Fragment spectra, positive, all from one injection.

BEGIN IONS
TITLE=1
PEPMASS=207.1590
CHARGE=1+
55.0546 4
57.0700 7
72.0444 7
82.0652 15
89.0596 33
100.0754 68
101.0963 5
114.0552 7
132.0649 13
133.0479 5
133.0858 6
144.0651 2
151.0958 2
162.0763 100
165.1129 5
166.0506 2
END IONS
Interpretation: Low-mass fragments fit 133.0858 C6H13O3+, 89.0596 C4H9O2+, 82.0652 C5H8N+, 57.0700 C4H9+. Often a marker: 89.0596 (polyethylene glycol unit); isomers are possible. Eluted at 628 s.

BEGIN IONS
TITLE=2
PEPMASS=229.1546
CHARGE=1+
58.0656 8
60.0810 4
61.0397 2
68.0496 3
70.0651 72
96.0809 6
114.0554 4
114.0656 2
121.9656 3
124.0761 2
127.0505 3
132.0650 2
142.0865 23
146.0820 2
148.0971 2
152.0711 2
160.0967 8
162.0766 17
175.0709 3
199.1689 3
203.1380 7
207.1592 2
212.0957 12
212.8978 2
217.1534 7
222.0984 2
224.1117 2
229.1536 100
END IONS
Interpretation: Low-mass fragments fit 160.0967 C7H14NO3+, 142.0865 C7H12NO2+, 114.0554 C5H8NO2+, 96.0809 C6H10N+, 70.0651 C4H8N+, 60.0810 C3H10N+. Often a marker: 70.0651 (proline immonium); isomers are possible. Eluted at 627 s.

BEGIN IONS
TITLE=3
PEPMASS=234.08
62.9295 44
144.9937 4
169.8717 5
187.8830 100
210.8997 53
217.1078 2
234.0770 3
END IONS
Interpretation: Reads as inorganic or metal-containing ion. Eluted at 625 s.

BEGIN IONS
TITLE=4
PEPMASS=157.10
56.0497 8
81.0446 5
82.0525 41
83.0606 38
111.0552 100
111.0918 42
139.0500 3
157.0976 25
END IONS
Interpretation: Unknown. Eluted at 628 s.

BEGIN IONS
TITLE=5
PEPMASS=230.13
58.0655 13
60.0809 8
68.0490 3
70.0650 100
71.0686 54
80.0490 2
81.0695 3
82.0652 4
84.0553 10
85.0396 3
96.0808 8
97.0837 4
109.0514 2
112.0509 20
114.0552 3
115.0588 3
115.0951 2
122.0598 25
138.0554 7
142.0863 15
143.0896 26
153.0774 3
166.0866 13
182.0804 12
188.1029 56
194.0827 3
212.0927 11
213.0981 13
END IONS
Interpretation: Low-mass fragments fit 122.0598 C7H8NO+, 112.0509 C4H6N3O+, 96.0808 C6H10N+, 84.0553 C3H6N3+, 70.0650 C4H8N+, 60.0809 C3H10N+, 58.0655 C3H8N+. Often a marker: 70.0650 (proline immonium); isomers are possible. Eluted at 631 s.

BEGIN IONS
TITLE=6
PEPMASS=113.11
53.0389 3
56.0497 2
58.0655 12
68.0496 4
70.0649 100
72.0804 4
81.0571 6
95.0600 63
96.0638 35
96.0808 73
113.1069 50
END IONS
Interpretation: Not annotated. Eluted at 623 s.

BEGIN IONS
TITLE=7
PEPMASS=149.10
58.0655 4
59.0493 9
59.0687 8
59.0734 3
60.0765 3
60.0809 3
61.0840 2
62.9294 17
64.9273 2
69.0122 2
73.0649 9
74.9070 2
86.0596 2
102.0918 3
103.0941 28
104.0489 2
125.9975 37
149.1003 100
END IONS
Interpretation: Ion formula C6H14NO3+; adduct and structure open. The selected precursor is its M+1 isotope peak. Eluted at 632 s.

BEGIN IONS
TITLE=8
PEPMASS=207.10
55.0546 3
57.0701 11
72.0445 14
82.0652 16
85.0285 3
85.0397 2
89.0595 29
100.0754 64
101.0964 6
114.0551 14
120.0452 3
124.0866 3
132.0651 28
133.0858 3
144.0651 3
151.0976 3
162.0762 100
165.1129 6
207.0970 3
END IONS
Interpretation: Low-mass fragments fit 101.0964 C6H13O+, 100.0754 C5H10NO+, 89.0595 C4H9O2+, 82.0652 C5H8N+, 72.0445 C3H6NO+, 57.0701 C4H9+. Often a marker: 89.0595 (polyethylene glycol unit); isomers are possible. Eluted at 624 s.

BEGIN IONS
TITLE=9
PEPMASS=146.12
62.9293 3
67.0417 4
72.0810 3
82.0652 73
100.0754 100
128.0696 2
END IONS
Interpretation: Not annotated. Eluted at 632 s.

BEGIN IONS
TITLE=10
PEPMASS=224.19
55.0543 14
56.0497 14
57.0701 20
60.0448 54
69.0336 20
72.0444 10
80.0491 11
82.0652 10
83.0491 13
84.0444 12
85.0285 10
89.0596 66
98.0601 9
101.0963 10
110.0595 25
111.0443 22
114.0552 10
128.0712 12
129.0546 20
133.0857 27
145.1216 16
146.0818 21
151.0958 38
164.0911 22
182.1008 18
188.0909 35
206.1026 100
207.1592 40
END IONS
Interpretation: No confident match or formula. Eluted at 628 s.

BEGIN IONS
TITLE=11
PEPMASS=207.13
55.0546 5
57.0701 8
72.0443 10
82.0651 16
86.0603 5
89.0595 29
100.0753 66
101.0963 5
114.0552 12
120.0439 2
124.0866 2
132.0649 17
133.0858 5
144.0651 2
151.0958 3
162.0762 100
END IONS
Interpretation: Unassigned. Eluted at 626 s.

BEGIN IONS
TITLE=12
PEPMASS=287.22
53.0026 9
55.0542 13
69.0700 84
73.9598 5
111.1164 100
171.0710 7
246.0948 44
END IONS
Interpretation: Low-mass fragments fit 111.1164 C8H15+, 69.0700 C5H9+, 55.0542 C4H7+. Eluted at 626 s.

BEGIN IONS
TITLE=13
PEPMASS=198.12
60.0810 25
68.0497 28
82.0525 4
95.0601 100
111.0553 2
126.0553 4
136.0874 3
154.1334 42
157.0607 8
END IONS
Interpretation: Low-mass fragments fit 60.0810 C3H10N+. Eluted at 623 s.

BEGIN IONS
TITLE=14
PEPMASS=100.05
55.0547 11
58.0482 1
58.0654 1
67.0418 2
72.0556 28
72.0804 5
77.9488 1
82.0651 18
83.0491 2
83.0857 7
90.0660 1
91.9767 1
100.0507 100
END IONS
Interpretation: Low-mass fragments fit 83.0491 C5H7O+, 72.0556 C2H6N3+. Eluted at 630 s.

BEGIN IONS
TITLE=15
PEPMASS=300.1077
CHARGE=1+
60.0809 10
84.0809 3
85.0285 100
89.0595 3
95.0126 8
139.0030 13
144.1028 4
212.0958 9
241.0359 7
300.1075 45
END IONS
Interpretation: Low-mass fragments fit 95.0126 C5H3O2+, 85.0285 C4H5O2+, 60.0809 C3H10N+. Often a marker: 85.0285 (the acylcarnitine marker); isomers are possible. Eluted at 629 s.

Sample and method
Organism: Homo sapiens
MS platform: Q Exactive
Preparation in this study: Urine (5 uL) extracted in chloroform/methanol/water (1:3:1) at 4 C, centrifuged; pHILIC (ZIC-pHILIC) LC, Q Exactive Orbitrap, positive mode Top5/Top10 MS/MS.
Clinical group: resistant hypertension patients
Smoking: ExSmoker
Extract: chloroform/methanol/water (1:3:1)
Method: pHILIC, Q Exactive, positive mode MS/MS
Material: urine
Study: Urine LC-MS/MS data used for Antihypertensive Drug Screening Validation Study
